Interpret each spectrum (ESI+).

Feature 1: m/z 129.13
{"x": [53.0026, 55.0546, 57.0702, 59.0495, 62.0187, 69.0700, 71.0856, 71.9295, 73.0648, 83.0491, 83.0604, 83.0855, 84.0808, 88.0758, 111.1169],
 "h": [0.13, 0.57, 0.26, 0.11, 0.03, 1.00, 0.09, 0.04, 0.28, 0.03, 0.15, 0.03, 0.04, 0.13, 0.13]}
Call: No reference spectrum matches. Formula: undetermined. Eluted at 20.9 min.

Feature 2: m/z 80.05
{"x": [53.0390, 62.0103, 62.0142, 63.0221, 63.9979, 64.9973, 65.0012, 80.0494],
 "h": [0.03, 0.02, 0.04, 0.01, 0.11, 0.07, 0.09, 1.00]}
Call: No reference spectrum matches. Formula: undetermined. Small ions: 53.0390 C4H5+. Eluted at 20.9 min.

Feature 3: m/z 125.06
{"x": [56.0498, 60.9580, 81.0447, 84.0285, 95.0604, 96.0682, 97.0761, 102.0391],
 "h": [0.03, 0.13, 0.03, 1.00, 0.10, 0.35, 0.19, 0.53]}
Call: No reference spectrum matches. Formula: undetermined. Small ions: 95.0604 C5H7N2+. Eluted at 20.9 min.

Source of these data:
MS platform: Q Exactive
Study design: Reference metabolite standards were measured by pHILIC and HILIC LC-MS and MS/MS for metabolite identification. Standards were split into three mixtures to limit solubility, co-elution and isomer problems.
Sample metadata: method: MS/MS fragmentation, positive mode; material: metabolite standard mixture 3 (sugars, organic acids, phosphates, nucleotides); run type: standard
Title: Glasgow Polyomics Metabolite Standards (mainly amino acid, sugar, nucleotide, and TCA cycle metabolism) measured with pHILIC and HILIC gradients
